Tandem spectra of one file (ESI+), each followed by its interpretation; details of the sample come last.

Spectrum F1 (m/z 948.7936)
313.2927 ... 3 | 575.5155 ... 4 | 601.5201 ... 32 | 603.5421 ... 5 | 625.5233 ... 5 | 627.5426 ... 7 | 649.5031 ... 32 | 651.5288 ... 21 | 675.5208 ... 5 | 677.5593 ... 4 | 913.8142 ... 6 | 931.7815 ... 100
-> Tentative composition C61H106NO6+. It comes off at 66.3 min.

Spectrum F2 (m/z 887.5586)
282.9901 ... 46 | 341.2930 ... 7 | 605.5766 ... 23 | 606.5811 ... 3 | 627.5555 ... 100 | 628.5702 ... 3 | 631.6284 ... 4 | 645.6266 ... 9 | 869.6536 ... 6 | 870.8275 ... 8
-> Likely formula C45H85O13P ([M+Na]+, ion C45H85NaO13P+). A better scan would help confirm this. It comes off at 66.3 min.

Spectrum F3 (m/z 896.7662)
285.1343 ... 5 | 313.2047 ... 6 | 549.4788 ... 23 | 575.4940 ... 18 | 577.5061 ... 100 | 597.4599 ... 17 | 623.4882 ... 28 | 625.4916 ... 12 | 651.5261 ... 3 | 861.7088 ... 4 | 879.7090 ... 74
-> Composition C57H102NO6+; not identified further. It comes off at 66.4 min.

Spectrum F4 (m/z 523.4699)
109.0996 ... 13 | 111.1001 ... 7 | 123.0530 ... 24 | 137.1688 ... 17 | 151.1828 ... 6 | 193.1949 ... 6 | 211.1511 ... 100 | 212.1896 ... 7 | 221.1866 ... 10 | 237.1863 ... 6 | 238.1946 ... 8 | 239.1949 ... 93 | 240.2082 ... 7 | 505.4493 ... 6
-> Tentative composition C33H63O4+. A better scan would help confirm this. It comes off at 66.4 min.

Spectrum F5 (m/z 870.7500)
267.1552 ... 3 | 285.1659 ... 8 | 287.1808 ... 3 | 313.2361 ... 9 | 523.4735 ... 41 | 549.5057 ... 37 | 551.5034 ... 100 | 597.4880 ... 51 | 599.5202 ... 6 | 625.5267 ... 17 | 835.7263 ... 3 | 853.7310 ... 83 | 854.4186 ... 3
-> Tentative composition C55H100NO6+. It comes off at 66.4 min.

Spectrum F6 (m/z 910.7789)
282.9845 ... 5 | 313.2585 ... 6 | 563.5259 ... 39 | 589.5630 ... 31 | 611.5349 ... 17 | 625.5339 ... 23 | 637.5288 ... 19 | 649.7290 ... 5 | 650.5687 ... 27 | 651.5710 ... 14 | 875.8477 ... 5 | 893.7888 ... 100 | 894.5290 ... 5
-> Tentative composition C58H104NO6+. It comes off at 66.6 min.

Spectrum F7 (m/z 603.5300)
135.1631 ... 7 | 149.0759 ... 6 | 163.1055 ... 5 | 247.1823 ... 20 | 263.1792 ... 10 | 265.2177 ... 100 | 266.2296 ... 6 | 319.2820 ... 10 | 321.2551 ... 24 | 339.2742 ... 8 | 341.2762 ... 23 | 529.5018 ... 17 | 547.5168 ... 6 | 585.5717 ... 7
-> Tentative composition C39H71O4+. A better scan would help confirm this. It comes off at 66.7 min.

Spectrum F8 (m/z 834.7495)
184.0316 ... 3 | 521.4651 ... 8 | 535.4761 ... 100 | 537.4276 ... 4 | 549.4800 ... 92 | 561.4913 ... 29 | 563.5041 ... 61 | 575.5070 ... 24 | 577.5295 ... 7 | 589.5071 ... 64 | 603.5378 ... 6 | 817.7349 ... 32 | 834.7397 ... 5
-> Composition C52H100NO6+; not identified further. A better scan would help confirm this. It comes off at 66.8 min.

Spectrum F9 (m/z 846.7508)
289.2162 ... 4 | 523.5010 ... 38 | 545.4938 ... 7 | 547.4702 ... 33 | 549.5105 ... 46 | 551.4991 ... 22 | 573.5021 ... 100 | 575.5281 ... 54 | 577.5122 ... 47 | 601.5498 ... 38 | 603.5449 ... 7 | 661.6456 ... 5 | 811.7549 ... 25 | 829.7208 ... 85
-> Tentative composition C53H100NO6+. It comes off at 66.9 min.

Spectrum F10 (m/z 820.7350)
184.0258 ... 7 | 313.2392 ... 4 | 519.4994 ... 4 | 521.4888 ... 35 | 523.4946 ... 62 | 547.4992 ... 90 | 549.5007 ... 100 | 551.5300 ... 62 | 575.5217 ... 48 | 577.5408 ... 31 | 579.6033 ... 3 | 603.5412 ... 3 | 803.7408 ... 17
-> Tentative composition C51H98NO6+. It comes off at 66.9 min.

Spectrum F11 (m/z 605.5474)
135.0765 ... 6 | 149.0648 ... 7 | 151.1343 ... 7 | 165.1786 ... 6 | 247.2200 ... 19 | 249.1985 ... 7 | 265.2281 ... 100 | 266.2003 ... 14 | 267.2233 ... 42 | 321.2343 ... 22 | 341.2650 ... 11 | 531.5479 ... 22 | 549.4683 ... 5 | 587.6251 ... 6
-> Tentative composition C39H73O4+. It comes off at 66.9 min.

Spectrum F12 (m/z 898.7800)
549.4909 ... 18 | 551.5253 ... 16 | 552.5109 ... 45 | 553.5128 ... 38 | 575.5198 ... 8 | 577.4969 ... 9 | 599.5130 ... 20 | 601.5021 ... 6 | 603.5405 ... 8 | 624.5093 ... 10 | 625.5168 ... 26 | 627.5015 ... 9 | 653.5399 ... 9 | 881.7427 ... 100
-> Composition C57H104NO6+; not identified further. It comes off at 67.0 min.

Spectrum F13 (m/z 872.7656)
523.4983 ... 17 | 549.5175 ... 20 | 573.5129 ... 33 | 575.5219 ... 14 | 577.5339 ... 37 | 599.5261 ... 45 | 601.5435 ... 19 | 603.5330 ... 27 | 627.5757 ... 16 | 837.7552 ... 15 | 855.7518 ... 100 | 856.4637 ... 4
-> Composition C55H102NO6+; not identified further. A better scan would help confirm this. It comes off at 67.0 min.

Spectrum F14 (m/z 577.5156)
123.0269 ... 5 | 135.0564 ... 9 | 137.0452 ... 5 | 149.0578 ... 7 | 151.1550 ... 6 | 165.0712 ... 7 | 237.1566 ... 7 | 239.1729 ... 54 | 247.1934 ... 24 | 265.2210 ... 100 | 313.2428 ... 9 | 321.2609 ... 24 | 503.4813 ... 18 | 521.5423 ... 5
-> Composition C37H69O4+; not identified further. A better scan would help confirm this. It comes off at 67.0 min.

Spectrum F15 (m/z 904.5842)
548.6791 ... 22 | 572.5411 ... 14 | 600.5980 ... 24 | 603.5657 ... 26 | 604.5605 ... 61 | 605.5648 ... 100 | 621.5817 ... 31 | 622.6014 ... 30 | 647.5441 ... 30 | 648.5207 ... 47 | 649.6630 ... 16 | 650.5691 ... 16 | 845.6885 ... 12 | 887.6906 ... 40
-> Tentative composition C47H87NO13P+. A better scan would help confirm this. It comes off at 67.1 min.
Peak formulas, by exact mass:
  603.5657 = C40H75O3+
  604.5605 = C39H74NO3+
  605.5648 = C43H73O+
  621.5817 = C43H75NO+•
  647.5441 = C37H75O8+
  648.5207 = C40H73O4P+•
  650.5691 = C40H76NO5+

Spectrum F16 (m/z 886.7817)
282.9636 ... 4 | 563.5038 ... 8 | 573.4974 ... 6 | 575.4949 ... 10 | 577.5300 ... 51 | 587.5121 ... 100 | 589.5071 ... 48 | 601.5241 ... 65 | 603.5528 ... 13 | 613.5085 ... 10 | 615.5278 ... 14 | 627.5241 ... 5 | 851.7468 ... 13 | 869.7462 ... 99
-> Composition C56H104NO6+; not identified further. It comes off at 67.1 min.

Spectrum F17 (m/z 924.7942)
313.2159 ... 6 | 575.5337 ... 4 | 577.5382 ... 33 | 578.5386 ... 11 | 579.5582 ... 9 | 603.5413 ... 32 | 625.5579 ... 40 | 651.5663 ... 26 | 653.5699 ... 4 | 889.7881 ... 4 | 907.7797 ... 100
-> Tentative composition C59H106NO6+. It comes off at 67.2 min.

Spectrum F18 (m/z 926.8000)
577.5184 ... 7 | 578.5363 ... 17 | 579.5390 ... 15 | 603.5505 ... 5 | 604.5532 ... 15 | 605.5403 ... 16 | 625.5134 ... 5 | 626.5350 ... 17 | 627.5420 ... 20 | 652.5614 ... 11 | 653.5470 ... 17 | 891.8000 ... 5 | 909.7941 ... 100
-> Tentative composition C59H106NO6+. What was isolated is the M+2 isotope of that ion. It comes off at 67.2 min.

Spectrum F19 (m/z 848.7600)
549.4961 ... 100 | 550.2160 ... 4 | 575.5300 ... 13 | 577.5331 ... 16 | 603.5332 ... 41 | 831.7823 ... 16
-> Composition C53H102NO6+; not identified further. It comes off at 67.3 min.

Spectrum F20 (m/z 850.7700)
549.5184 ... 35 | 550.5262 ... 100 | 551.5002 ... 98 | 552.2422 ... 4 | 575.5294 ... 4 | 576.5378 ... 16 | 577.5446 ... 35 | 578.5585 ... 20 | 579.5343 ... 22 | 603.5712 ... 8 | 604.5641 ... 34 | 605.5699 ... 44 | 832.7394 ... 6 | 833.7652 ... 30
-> Tentative composition C53H102NO6+. Likely class: Glycerolipids. What was isolated is the M+2 isotope of that ion. It comes off at 67.3 min.

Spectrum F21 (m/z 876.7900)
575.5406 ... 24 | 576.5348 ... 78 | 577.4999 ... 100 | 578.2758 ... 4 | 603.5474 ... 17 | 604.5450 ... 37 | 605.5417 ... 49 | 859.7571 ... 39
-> Tentative composition C55H104NO6+. What was isolated is the M+2 isotope of that ion. It comes off at 67.4 min.

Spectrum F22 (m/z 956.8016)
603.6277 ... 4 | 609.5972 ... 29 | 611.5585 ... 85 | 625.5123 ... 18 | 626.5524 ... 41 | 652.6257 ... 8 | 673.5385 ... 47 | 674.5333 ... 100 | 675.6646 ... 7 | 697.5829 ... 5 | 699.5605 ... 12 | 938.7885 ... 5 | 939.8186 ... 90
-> Tentative composition C63H106NO5+. A better scan would help confirm this. It comes off at 67.4 min.

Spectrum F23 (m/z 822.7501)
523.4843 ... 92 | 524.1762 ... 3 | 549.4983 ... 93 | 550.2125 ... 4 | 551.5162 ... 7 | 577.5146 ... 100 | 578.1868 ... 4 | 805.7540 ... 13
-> Likely formula C51H96O6 ([M+NH4]+, ion C51H100NO6+). It comes off at 67.4 min.

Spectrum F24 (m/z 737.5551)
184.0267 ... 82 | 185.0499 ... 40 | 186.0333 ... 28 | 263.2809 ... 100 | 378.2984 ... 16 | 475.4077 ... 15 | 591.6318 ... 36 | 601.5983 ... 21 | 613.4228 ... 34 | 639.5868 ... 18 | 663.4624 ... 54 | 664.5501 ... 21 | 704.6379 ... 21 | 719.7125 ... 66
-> Tentative composition C42H78N2O6P+. A better scan would help confirm this. It comes off at 67.4 min.

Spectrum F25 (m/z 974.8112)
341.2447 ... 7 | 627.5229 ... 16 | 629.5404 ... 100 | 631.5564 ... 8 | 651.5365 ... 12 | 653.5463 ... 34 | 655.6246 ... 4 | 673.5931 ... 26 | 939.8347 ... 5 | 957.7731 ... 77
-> Composition C63H108NO6+; not identified further. It comes off at 67.5 min.

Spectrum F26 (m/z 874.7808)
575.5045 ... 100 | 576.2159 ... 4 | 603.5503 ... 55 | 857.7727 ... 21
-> Tentative composition C55H104NO6+. It comes off at 67.5 min.

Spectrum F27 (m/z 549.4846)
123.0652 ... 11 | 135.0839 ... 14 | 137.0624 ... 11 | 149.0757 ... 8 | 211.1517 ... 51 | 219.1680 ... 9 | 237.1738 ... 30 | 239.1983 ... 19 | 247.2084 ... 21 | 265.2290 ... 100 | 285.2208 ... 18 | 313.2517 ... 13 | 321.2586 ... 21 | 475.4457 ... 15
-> Tentative composition C35H65O4+. A better scan would help confirm this. It comes off at 67.5 min.

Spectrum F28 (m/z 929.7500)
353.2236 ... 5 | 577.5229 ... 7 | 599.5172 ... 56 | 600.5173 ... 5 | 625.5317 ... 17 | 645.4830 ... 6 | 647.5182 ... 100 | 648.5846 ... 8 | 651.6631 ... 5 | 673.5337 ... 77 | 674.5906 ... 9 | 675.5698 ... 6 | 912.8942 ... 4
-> Tentative composition C59H102NaO6+. It comes off at 67.6 min.
Peak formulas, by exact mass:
  599.5172 = C43H67O+
  625.5317 = C36H74NaO6+
  645.4830 = C41H66NaO4+
  651.6631 = C43H87O3+
  675.5698 = C46H75O3+

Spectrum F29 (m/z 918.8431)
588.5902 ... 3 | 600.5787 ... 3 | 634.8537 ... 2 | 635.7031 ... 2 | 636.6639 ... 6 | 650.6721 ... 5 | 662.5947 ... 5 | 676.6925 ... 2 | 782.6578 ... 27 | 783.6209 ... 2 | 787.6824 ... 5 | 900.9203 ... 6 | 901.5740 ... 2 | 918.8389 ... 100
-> Tentative composition C58H112NO6+. It comes off at 67.7 min.

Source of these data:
Sample origin: Homo sapiens
Acquired on: LTQ Orbitrap Velos
Preparation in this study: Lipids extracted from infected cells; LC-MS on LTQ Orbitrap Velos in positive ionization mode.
Time: 72 h post-infection
Method: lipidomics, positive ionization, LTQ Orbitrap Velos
Dose: MOI 5
Treatment: icSARS-CoV infection
Strain: 2B4
Material: cells
Project: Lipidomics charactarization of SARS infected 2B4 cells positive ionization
